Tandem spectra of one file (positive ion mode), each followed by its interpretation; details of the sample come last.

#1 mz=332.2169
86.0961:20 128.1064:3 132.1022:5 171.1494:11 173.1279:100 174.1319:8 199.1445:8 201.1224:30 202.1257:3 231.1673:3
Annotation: Tentatively Ser-Ile-Leu, CCC(C)C(NC(=O)C(N)CO)C(=O)NC(CC(C)C)C(=O)O or a related isomer (C15H29N3O5, [M+H]+). Estimated probability 0.51. Observed at 2.4 min.
Candidates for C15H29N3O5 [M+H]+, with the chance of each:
- Ser-Ile-Ile, CCC(C)C(NC(=O)C(NC(=O)C(N)CO)C(C)CC)C(=O)O (0.16)
- Ser-Ile-Leu, CCC(C)C(NC(=O)C(N)CO)C(=O)NC(CC(C)C)C(=O)O (0.10)
- Ser-Leu-Leu, CC(C)CC(NC(=O)C(CC(C)C)NC(=O)C(N)CO)C(=O)O (0.04)
- Ser-Leu-Ile, CCC(C)C(NC(=O)C(CC(C)C)NC(=O)C(N)CO)C(=O)O (0.04)
- none of these (0.66)
Peaks:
- 86.0961 = C5H12N+
- 132.1022 = C6H14NO2+
- 171.1494 = C9H19N2O+
- 173.1279 = C8H17N2O2+
- 199.1445 = C10H19N2O2+
- 201.1224 = C9H17N2O3+

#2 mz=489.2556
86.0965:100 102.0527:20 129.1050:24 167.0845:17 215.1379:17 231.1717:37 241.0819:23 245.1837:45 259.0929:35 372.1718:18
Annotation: Fragments with one fitting formula: 86.0965 C5H12N+. Observed at 2.3 min.

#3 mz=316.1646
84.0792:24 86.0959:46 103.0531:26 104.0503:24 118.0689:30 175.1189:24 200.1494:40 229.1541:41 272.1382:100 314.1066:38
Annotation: Tentative formulas, best first: C17H22N3O3+ 0.13. Fragments with one fitting formula: 103.0531 C8H7+, 86.0959 C5H12N+. Observed at 2.3 min.

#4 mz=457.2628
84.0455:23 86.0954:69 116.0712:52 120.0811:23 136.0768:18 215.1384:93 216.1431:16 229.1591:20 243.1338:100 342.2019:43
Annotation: Ion C21H37N4O7+, likely [M+H]+ of C21H36N4O7; structure open. A better scan would help confirm this. Estimated probability 0.73. Observed at 2.4 min.
Candidates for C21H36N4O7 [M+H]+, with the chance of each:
- CC(C)CC(NC(=O)C(N)CCC(=O)O)C(=O)NC(C(=O)N1CCCC1C(=O)O)C(C)C (in silico) (0.05)
- CCC(C)C(NC(=O)C(N)CCC(=O)O)C(=O)NC(C(=O)N1CCCC1C(=O)O)C(C)C (in silico) (0.05)
- none of these (0.90)
Peaks:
- 86.0954 = C5H12N+
- 116.0712 = C5H10NO2+
- 120.0811 = C8H10N+
- 215.1384 = C10H19N2O3+
- 229.1591 = C16H21O+
- 243.1338 = C11H19N2O4+
- 342.2019 = C16H28N3O5+

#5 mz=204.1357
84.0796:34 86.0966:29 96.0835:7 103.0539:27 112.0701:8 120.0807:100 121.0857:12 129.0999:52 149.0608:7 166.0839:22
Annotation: Fragments with one fitting formula: 86.0966 C5H12N+, 84.0796 C5H10N+. Observed at 2.4 min.

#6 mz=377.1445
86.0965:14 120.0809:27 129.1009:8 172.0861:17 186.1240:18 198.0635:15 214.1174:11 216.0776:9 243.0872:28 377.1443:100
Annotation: Tentatively Riboflavin, Cc1cc2nc3c(=O)[nH]c(=O)nc-3n(CC(O)C(O)C(O)CO)c2cc1C (C17H20N4O6, [M+H]+). Class: Pteridines and derivatives. Estimated probability 0.58. Observed at 2.4 min.
Candidates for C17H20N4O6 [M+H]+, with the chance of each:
- Riboflavin, Cc1cc2nc3c(=O)[nH]c(=O)nc-3n(CC(O)C(O)C(O)CO)c2cc1C (0.58)
- Cc1ccc2c(nc3c(=O)[nH]c(=O)nc-3n2CC(O)C(O)C(O)CO)c1C (0.08)
- none of these (0.34)
Peaks:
- 86.0965 = C5H12N+
- 120.0809 = C8H10N+
- 129.1009 = C6H13N2O+
- 172.0861 = C10H10N3+
- 186.1240 = C8H16N3O2+
- 198.0635 = C8H10N2O4+•
- 214.1174 = C9H16N3O3+
- 216.0776 = C13H12O3+•
- 243.0872 = C12H11N4O2+
- 377.1443 = C17H21N4O6+ precursor

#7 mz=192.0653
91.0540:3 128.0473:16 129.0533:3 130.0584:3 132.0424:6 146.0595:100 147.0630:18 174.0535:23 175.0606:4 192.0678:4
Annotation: Likely (2-oxo-2,3-dihydro-1H-indol-3-yl)acetic acid, O=C(O)CC1C(O)=Nc2ccccc21 (C10H9NO3, [M+H]+). Class: Indoles and derivatives. Estimated probability 0.77. Observed at 2.3 min.
Candidates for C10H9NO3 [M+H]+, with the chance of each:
- (2-oxo-2,3-dihydro-1H-indol-3-yl)acetic acid, O=C(O)CC1C(O)=Nc2ccccc21 (0.77)
- 4-hydroxy-1,2-dihydroquinoline-2-carboxylic acid, O=C(O)C1C=C(O)c2ccccc2N1 (0.03)
- none of these (0.20)
Peaks:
- 146.0595 = C9H8NO+ loss of CH2O2
- 174.0535 = C10H8NO2+ loss of H2O

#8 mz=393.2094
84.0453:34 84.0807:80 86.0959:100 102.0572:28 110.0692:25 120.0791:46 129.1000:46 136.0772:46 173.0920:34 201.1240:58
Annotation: Fragments with one fitting formula: 86.0959 C5H12N+, 84.0807 C5H10N+. Observed at 2.4 min.

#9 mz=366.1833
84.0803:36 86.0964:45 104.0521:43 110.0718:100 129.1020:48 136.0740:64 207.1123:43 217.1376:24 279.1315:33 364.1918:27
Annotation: Fragments with one fitting formula: 86.0964 C5H12N+, 84.0803 C5H10N+. Observed at 2.3 min.

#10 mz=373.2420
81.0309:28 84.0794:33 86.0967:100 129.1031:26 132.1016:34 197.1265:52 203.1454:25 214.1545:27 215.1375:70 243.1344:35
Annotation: Fragments with one fitting formula: 86.0967 C5H12N+. Observed at 2.4 min.

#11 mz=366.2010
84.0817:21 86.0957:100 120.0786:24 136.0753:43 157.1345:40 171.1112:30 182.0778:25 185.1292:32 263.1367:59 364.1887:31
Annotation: Ion formula probably C18H28N3O5+. Estimated probability 0.58. Observed at 2.3 min.
Candidates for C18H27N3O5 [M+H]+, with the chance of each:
- Leu-Ala-Tyr, CC(C)CC(N)C(=O)NC(C)C(=O)NC(Cc1ccc(O)cc1)C(=O)O (0.15)
- Ile-Ala-Tyr, CCC(C)C(N)C(=O)NC(C)C(=O)NC(Cc1ccc(O)cc1)C(=O)O (0.08)
- Ala-Leu-Tyr, CC(C)CC(NC(=O)C(C)N)C(=O)NC(Cc1ccc(O)cc1)C(=O)O (0.05)
- Ala-Ile-Tyr, CCC(C)C(NC(=O)C(C)N)C(=O)NC(Cc1ccc(O)cc1)C(=O)O (0.03)
- none of these (0.69)
Peaks:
- 86.0957 = C5H12N+
- 136.0753 = C8H10NO+
- 171.1112 = C8H15N2O2+
- 263.1367 = C14H19N2O3+

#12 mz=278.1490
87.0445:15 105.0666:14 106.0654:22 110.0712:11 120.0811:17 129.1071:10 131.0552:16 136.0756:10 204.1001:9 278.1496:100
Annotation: Fragments with one fitting formula: 136.0756 C8H10NO+, 120.0811 C8H10N+, 106.0654 C7H8N+, 87.0445 C4H7O2+. Observed at 2.3 min.

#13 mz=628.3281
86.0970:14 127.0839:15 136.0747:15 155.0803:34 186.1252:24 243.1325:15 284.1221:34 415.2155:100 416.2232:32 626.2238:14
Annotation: Fragments with one fitting formula: 86.0970 C5H12N+. Observed at 2.4 min.

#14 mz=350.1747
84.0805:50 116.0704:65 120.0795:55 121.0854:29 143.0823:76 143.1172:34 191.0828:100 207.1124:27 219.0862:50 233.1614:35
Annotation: Fragments with one fitting formula: 121.0854 C5H13O3+, 116.0704 C5H10NO2+, 84.0805 C5H10N+. Observed at 2.3 min.

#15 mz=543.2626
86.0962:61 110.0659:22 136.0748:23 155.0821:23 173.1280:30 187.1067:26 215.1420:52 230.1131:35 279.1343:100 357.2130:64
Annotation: Fragments with one fitting formula: 86.0962 C5H12N+. Observed at 2.4 min.

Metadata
Organism or sample type: Homo sapiens
Mass spectrometer: maXis
Sample: method: reverse phase C18, ESI positive, maXis II; clinical group: healthy; material: feces; extract: methanol-water (1:1)
Study: twin study
